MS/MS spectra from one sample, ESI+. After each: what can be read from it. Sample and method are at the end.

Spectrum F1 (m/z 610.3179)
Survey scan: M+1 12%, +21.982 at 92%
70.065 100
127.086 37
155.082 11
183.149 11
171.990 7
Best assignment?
Best ion formula, uncertain: C27H44N7O9+. Estimated probability 0.58. It comes off at 8.7 min. Collision energy 50.
Peak formulas, by exact mass: 70.065 C4H8N+ | 127.086 C6H11N2O+ | 155.082 C7H11N2O2+ | 183.149 C10H19N2O+

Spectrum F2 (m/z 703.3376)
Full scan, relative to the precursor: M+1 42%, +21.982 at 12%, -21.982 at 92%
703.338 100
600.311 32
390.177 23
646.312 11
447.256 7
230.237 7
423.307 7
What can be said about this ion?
C30H48N8NaO10+; most likely C30H48N8O10 as [M+Na]+. No structure assigned. A better scan would help confirm this. Estimated probability 0.79. It comes off at 8.7 min. Collision energy 50.
Peak formulas, by exact mass: 600.311 C27H43N7NaO7+ | 703.338 precursor

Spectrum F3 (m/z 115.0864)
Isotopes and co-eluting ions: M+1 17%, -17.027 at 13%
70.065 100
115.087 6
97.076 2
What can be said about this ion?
Ion formula C5H11N2O+; adduct and structure open. Likely class: Carboxylic acids and derivatives. Estimated probability 1.00. It comes off at 8.7 min. Collision energy 50.
Candidates, with the chance of each: Ornithine, NCCCC(N)C(=O)O as [M+H-H2O]+, p=30% | prolinamide, NC(=O)C1CCCN1 as [M+H]+, p=7% | 3-aminopiperidin-2-one, NC1CCCNC1=O as [M+H]+, p=4% | other, p=59%
Peak formulas, by exact mass: 70.065 C4H8N+ (CH3NO lost) | 115.087 precursor

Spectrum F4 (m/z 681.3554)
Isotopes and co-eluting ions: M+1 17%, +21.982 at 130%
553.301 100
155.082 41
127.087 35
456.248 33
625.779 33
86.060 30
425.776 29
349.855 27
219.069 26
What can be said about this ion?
C30H49N8O10+; most likely C30H48N8O10 as [M+H]+. No structure assigned. This ion alone may not settle the call. Estimated probability 0.78. It comes off at 8.7 min. Collision energy 50.
Peak formulas, by exact mass: 86.060 C4H8NO+ | 127.087 C6H11N2O+ | 155.082 C7H11N2O2+

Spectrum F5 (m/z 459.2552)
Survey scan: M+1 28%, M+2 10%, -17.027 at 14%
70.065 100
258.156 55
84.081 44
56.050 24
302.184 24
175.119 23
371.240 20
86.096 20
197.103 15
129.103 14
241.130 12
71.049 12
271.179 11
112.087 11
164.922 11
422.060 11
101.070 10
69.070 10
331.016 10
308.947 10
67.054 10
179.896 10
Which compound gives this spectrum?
Best ion formula, uncertain: C19H35N6O7+. The call may need more than this one scan. Estimated probability 0.74. It comes off at 8.7 min. Collision energy 50.
Peak formulas, by exact mass: 56.050 C3H6N+ | 67.054 C5H7+ | 69.070 C5H9+ | 70.065 C4H8N+ | 71.049 C4H7O+ | 84.081 C5H10N+ | 86.096 C5H12N+ | 101.070 C4H9N2O+ | 112.087 C5H10N3+ | 129.103 C6H13N2O+ | 175.119 C6H15N4O2+ | 197.103 C8H13N4O2+ | 241.130 C10H17N4O3+ | 258.156 C10H20N5O3+ | 371.240 C16H31N6O4+ (C3H4O3 lost)

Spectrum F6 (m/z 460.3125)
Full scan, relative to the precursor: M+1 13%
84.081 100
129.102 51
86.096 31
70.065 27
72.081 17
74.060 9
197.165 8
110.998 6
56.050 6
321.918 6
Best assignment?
C21H42N5O6+; most likely C21H41N5O6 as [M+H]+. No structure assigned. Estimated probability 0.89. It comes off at 8.7 min. Collision energy 50.
Candidates for C21H41N5O6 [M+H]+, with the chance of each: CC(C)CC(NC(=O)C(NC(=O)C(N)CCCCN)C(C)C)C(=O)NC(C(=O)O)C(C)O (in silico), p=8% | CCC(C)C(NC(=O)C(NC(=O)C(N)CCCCN)C(C)C)C(=O)NC(C(=O)O)C(C)O (in silico), p=3% | other, p=89%
Peak formulas, by exact mass: 56.050 C3H6N+ | 70.065 C4H8N+ | 72.081 C4H10N+ | 74.060 C3H8NO+ | 84.081 C5H10N+ | 86.096 C5H12N+ | 129.102 C6H13N2O+ | 197.165 C11H21N2O+

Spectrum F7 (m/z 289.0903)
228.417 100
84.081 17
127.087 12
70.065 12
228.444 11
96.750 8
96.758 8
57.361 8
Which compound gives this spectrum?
Ion formula C11H14N4NaO4+; adduct and structure open. This ion alone may not settle the call. Much of the strong signal is not assigned to this ion. The spectrum may be mixed. It comes off at 8.7 min. Collision energy 50.

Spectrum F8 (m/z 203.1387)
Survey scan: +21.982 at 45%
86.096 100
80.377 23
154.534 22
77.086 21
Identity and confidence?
C9H19N2O3+; most likely C9H18N2O3 as [M+H]+. No structure assigned. Likely class: Carboxylic acids and derivatives. A better scan would help confirm this. Estimated probability 0.93. It comes off at 8.7 min. Collision energy 50.
Candidates for C9H18N2O3 [M+H]+, with the chance of each: Ala-Ile, CCC(C)C(NC(=O)C(C)N)C(=O)O, p=22% | Ala-Leu, CC(C)CC(NC(=O)C(C)N)C(=O)O, p=4% | other, p=74%
Peak formulas, by exact mass: 86.096 C5H12N+

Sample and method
Species: Escherichia coli
Acquired on: Thermo Orbitrap Exploris 240
Material: culture supernatant
Time: 2 h
Dose: 4x MIC
Strain: clinical isolate
Data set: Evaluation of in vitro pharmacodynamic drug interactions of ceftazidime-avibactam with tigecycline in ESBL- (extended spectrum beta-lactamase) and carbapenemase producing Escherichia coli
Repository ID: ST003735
